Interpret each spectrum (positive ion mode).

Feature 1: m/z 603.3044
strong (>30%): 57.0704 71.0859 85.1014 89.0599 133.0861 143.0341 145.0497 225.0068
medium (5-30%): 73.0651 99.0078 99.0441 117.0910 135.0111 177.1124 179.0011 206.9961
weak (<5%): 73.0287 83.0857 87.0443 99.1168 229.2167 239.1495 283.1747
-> Ion formula probably C26H51O13S+. Observed at 5.8 min.
Peaks: 57.0704 C4H9+; 71.0859 C5H11+; 73.0287 C3H5O2+; 73.0651 C4H9O+; 83.0857 C6H11+; 85.1014 C6H13+; 89.0599 C4H9O2+; 99.0078 C4H3O3+; 99.0441 C5H7O2+; 117.0910 C6H13O2+; 135.0111 C4H7O3S+; 143.0341 C6H7O4+; 145.0497 C6H9O4+; 179.0011 C5H7O5S+; 206.9961 C6H7O6S+; 225.0068 C6H9O7S+; 229.2167 C14H29O2+

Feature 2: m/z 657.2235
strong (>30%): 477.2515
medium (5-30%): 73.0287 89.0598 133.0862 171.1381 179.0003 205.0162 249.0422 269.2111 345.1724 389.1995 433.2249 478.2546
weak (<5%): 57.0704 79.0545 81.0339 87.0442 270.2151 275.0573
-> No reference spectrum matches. Formula: undetermined. Small ions: 171.1381 C10H19O2+, 89.0598 C4H9O2+, 73.0287 C3H5O2+. Observed at 5.8 min.

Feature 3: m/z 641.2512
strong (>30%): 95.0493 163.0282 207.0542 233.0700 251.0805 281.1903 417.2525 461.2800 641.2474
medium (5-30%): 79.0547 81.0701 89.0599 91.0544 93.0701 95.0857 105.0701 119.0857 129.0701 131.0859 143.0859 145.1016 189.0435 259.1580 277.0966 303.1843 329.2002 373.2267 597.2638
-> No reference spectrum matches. Formula: undetermined. Neutral losses: CO2 to 597.2638. Small ions: 145.1016 C11H13+, 143.0859 C11H11+, 131.0859 C10H11+, 129.0701 C10H9+, 119.0857 C9H11+, 105.0701 C8H9+, 95.0857 C7H11+, 95.0493 C6H7O+, 93.0701 C7H9+, 91.0544 C7H7+, 89.0599 C4H9O2+, 81.0701 C6H9+, 79.0547 C6H7+. Commonly read as 89.0599 (polyethylene glycol unit), though other structures fit. Observed at 5.8 min.

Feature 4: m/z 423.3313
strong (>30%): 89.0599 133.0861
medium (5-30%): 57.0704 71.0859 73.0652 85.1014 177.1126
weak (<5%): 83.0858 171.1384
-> [M+H]+ of C22H46O7; a weak lead is CCCCCCCCCCOCCOCCOCCOCCOCCOCCO or something close to it. Observed at 5.8 min.
Possible structures for C22H46O7 [M+H]+ (probability): CCCCCCCCCCOCCOCCOCCOCCOCCOCCO, p=60%; something else, p=40%
Peaks: 57.0704 C4H9+; 71.0859 C5H11+; 73.0652 C4H9O+; 85.1014 C6H13+; 89.0599 C4H9O2+

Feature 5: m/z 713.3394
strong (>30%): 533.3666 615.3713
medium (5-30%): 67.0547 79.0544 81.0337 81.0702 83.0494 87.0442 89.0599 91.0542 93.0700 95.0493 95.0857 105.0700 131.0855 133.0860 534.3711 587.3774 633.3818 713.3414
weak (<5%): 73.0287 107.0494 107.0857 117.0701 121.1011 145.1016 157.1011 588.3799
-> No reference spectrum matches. Formula candidates: C36H57O10S2+, score 0.43. Small ions: 131.0855 C10H11+, 105.0700 C8H9+, 95.0857 C7H11+, 95.0493 C6H7O+, 93.0700 C7H9+, 91.0542 C7H7+, 89.0599 C4H9O2+, 87.0442 C4H7O2+, 83.0494 C5H7O+, 81.0702 C6H9+, 81.0337 C5H5O+, 79.0544 C6H7+, 67.0547 C5H7+. Commonly read as 89.0599 (polyethylene glycol unit), though other structures fit. Observed at 5.8 min.

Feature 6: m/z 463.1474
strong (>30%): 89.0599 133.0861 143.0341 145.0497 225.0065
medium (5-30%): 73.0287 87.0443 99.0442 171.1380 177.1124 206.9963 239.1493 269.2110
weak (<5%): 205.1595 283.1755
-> [M+H]+ of C16H30O13S; a weak lead is O=C(O)CC(C(=O)OCCOCCOCCOCCOCCOCCO)S(=O)(=O)O or something close to it. Observed at 5.8 min.
Possible structures for C16H30O13S [M+H]+ (probability): O=C(O)CC(C(=O)OCCOCCOCCOCCOCCOCCO)S(=O)(=O)O, p=46%; O=C(CC(C(=O)O)S(=O)(=O)O)OCCOCCOCCOCCOCCOCCO (in silico), p=3%; something else, p=51%
Peaks: 73.0287 C3H5O2+; 87.0443 C4H7O2+; 89.0599 C4H9O2+; 99.0442 C5H7O2+; 143.0341 C6H7O4+; 145.0497 C6H9O4+; 171.1380 C10H19O2+; 206.9963 C6H7O6S+; 225.0065 C6H9O7S+; 239.1493 C10H23O6+

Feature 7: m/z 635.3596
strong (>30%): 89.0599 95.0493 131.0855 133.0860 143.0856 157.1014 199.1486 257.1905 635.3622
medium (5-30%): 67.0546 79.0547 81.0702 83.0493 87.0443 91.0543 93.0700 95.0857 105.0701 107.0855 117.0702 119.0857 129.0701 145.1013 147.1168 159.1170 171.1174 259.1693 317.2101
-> Likely formula C29H56O13 ([M+Na]+, ion C29H56NaO13+). Another ion of the same compound would help confirm this. Observed at 5.8 min.
Peaks: 67.0546 C5H7+; 79.0547 C6H7+; 81.0702 C6H9+; 83.0493 C5H7O+; 87.0443 C4H7O2+; 89.0599 C4H9O2+; 91.0543 C7H7+; 93.0700 C7H9+; 95.0493 C6H7O+; 95.0857 C7H11+; 105.0701 C8H9+; 107.0855 C8H11+; 117.0702 C9H9+; 119.0857 C9H11+; 129.0701 C10H9+; 131.0855 C10H11+; 143.0856 C11H11+; 145.1013 C11H13+; 147.1168 C11H15+; 157.1014 C12H13+; 159.1170 C12H15+; 171.1174 C13H15+; 199.1486 C15H19+; 257.1905 C18H25O+; 259.1693 C17H23O2+; 635.3622 C29H56NaO13+ precursor

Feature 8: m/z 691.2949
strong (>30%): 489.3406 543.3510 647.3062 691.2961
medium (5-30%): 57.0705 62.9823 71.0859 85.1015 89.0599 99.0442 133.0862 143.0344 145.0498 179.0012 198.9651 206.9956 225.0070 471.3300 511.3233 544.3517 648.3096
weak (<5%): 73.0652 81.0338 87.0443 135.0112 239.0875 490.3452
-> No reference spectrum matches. Formula: undetermined. Neutral losses: CO2 to 647.3062. Small ions: 145.0498 C6H9O4+, 143.0344 C6H7O4+, 99.0442 C5H7O2+, 89.0599 C4H9O2+, 85.1015 C6H13+, 71.0859 C5H11+, 57.0705 C4H9+. Commonly read as 89.0599 (polyethylene glycol unit), though other structures fit. Observed at 5.8 min.

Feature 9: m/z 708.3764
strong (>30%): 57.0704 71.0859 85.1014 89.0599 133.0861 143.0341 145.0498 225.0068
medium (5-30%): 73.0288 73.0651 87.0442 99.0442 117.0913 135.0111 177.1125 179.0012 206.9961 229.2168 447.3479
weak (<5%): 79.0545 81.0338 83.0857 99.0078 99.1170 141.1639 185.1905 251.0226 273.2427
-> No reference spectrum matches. Formula: undetermined. Small ions: 145.0498 C6H9O4+, 143.0341 C6H7O4+, 117.0913 C6H13O2+, 99.0442 C5H7O2+, 89.0599 C4H9O2+, 87.0442 C4H7O2+, 85.1014 C6H13+, 73.0651 C4H9O+, 73.0288 C3H5O2+, 71.0859 C5H11+, 57.0704 C4H9+. Commonly read as 89.0599 (polyethylene glycol unit), though other structures fit. Observed at 5.8 min.

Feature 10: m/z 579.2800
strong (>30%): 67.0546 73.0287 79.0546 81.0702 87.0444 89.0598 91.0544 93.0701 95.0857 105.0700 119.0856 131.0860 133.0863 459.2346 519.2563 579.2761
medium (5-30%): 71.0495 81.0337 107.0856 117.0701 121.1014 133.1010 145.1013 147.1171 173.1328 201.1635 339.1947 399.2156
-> Ion formula probably C28H44NaO11+. Observed at 5.8 min.
Peaks: 67.0546 C5H7+; 71.0495 C4H7O+; 73.0287 C3H5O2+; 79.0546 C6H7+; 81.0337 C5H5O+; 81.0702 C6H9+; 87.0444 C4H7O2+; 89.0598 C4H9O2+; 91.0544 C7H7+; 93.0701 C7H9+; 95.0857 C7H11+; 105.0700 C8H9+; 107.0856 C8H11+; 117.0701 C9H9+; 119.0856 C9H11+; 121.1014 C9H13+; 131.0860 C10H11+; 145.1013 C11H13+; 147.1171 C11H15+; 173.1328 C13H17+; 201.1635 C15H21+; 339.1947 C20H28NaO3+; 399.2156 C22H32NaO5+; 459.2346 C24H36NaO7+; 519.2563 C26H40NaO9+ (C2H4O2 lost); 579.2761 C28H44NaO11+ precursor

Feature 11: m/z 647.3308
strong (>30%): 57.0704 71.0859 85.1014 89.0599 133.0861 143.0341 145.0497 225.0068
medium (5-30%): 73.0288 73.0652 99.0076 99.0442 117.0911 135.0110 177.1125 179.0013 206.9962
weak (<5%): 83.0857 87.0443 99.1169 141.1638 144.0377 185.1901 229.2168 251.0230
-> Ion formula probably C28H55O14S+. Observed at 5.8 min.
Peaks: 57.0704 C4H9+; 71.0859 C5H11+; 73.0288 C3H5O2+; 73.0652 C4H9O+; 85.1014 C6H13+; 87.0443 C4H7O2+; 89.0599 C4H9O2+; 99.0076 C4H3O3+; 99.0442 C5H7O2+; 99.1169 C7H15+; 117.0911 C6H13O2+; 135.0110 C4H7O3S+; 141.1638 C10H21+; 143.0341 C6H7O4+; 145.0497 C6H9O4+; 179.0013 C5H7O5S+; 206.9962 C6H7O6S+; 225.0068 C6H9O7S+

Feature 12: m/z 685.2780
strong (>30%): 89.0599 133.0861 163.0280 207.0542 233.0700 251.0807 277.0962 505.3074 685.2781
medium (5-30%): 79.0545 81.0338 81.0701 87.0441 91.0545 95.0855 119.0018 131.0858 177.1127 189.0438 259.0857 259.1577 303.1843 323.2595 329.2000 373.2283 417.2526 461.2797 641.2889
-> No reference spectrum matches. Formula: undetermined. Neutral losses: CO2 to 641.2889. Small ions: 131.0858 C10H11+, 95.0855 C7H11+, 91.0545 C7H7+, 89.0599 C4H9O2+, 87.0441 C4H7O2+, 81.0701 C6H9+, 81.0338 C5H5O+, 79.0545 C6H7+. Commonly read as 89.0599 (polyethylene glycol unit), though other structures fit. Observed at 5.8 min.

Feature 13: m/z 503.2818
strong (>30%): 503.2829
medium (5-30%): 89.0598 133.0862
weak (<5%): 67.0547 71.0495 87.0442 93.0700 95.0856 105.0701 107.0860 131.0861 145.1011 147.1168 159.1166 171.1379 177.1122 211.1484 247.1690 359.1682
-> Likely formula C23H44O10 ([M+Na]+, ion C23H44NaO10+). Another ion of the same compound would help confirm this. Observed at 5.8 min.
Peaks: 71.0495 C4H7O+; 87.0442 C4H7O2+; 89.0598 C4H9O2+; 93.0700 C7H9+; 95.0856 C7H11+; 105.0701 C8H9+; 107.0860 C8H11+; 131.0861 C10H11+; 147.1168 C11H15+; 159.1166 C12H15+; 171.1379 C10H19O2+; 211.1484 C16H19+; 247.1690 C16H23O2+; 359.1682 C15H28NaO8+; 503.2829 C23H44NaO10+ precursor

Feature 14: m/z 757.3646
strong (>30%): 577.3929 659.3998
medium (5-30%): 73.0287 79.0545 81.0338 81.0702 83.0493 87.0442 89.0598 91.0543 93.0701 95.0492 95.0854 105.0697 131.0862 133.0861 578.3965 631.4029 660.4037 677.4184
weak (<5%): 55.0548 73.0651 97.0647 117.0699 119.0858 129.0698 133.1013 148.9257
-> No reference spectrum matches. Formula: undetermined. Small ions: 131.0862 C10H11+, 105.0697 C8H9+, 95.0854 C7H11+, 95.0492 C6H7O+, 93.0701 C7H9+, 91.0543 C7H7+, 89.0598 C4H9O2+, 87.0442 C4H7O2+, 83.0493 C5H7O+, 81.0702 C6H9+, 81.0338 C5H5O+, 79.0545 C6H7+, 73.0287 C3H5O2+. Commonly read as 89.0598 (polyethylene glycol unit), though other structures fit. Observed at 5.8 min.

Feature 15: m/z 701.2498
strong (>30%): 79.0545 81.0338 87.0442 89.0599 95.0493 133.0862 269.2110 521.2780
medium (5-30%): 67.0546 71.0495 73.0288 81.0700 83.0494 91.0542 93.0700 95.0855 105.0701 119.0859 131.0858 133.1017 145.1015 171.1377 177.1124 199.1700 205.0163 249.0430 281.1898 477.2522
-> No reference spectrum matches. Formula candidates: C36H42N2NaO9S+, score 0.13. Small ions: 145.1015 C11H13+, 131.0858 C10H11+, 119.0859 C9H11+, 105.0701 C8H9+, 95.0855 C7H11+, 95.0493 C6H7O+, 93.0700 C7H9+, 91.0542 C7H7+, 89.0599 C4H9O2+, 87.0442 C4H7O2+, 83.0494 C5H7O+, 81.0700 C6H9+, 81.0338 C5H5O+, 79.0545 C6H7+, 73.0288 C3H5O2+, 71.0495 C4H7O+, 67.0546 C5H7+. Commonly read as 91.0542 (benzyl or tropylium), 89.0599 (polyethylene glycol unit), though other structures fit. Observed at 5.8 min.

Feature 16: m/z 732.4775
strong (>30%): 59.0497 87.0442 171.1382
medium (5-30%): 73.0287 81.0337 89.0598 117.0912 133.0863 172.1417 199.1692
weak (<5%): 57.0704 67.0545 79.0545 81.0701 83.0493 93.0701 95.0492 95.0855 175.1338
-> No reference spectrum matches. Formula: undetermined. Small ions: 171.1382 C10H19O2+, 117.0912 C6H13O2+, 89.0598 C4H9O2+, 87.0442 C4H7O2+, 81.0337 C5H5O+, 73.0287 C3H5O2+, 59.0497 C3H7O+. Observed at 5.8 min.

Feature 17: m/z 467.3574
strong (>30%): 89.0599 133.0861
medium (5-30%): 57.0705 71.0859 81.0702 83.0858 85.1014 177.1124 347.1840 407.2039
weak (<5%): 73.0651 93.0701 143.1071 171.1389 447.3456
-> [M+H]+ of C24H50O8; a weak lead is CCCCCCCCCCOCCOCCOCCOCCOCCOCCOCCO or something close to it. Class: Organooxygen compounds. Observed at 5.8 min.
Possible structures for C24H50O8 [M+H]+ (probability): CCCCCCCCCCOCCOCCOCCOCCOCCOCCOCCO, p=34%; something else, p=66%
Peaks: 57.0705 C4H9+; 71.0859 C5H11+; 81.0702 C6H9+; 83.0858 C6H11+; 85.1014 C6H13+; 89.0599 C4H9O2+

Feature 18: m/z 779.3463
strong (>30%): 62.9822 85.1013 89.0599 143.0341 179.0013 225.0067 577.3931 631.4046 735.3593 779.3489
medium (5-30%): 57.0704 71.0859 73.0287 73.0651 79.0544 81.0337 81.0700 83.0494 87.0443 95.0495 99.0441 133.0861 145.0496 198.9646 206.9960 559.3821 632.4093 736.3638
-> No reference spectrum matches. Formula: undetermined. Neutral losses: CO2 to 735.3593. Small ions: 145.0496 C6H9O4+, 143.0341 C6H7O4+, 99.0441 C5H7O2+, 95.0495 C6H7O+, 89.0599 C4H9O2+, 87.0443 C4H7O2+, 85.1013 C6H13+, 83.0494 C5H7O+, 81.0700 C6H9+, 81.0337 C5H5O+, 79.0544 C6H7+, 73.0651 C4H9O+, 73.0287 C3H5O2+, 71.0859 C5H11+, 57.0704 C4H9+. Commonly read as 89.0599 (polyethylene glycol unit), though other structures fit. Observed at 5.8 min.

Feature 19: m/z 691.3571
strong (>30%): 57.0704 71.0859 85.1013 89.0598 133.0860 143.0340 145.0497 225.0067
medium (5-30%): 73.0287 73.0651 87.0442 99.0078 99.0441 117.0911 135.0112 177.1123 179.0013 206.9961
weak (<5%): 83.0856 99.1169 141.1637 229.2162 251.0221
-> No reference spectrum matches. Formula: undetermined. Small ions: 145.0497 C6H9O4+, 143.0340 C6H7O4+, 117.0911 C6H13O2+, 99.0441 C5H7O2+, 99.0078 C4H3O3+, 89.0598 C4H9O2+, 87.0442 C4H7O2+, 85.1013 C6H13+, 73.0651 C4H9O+, 73.0287 C3H5O2+, 71.0859 C5H11+, 57.0704 C4H9+. Commonly read as 89.0598 (polyethylene glycol unit), though other structures fit. Observed at 5.8 min.

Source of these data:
Organism or sample type: Homo sapiens
Mass spectrometer: Q Exactive
This injection: extract: 100% water; material: feces; swab type: S1; method: C18 RP-UHPLC Q Exactive positive
Data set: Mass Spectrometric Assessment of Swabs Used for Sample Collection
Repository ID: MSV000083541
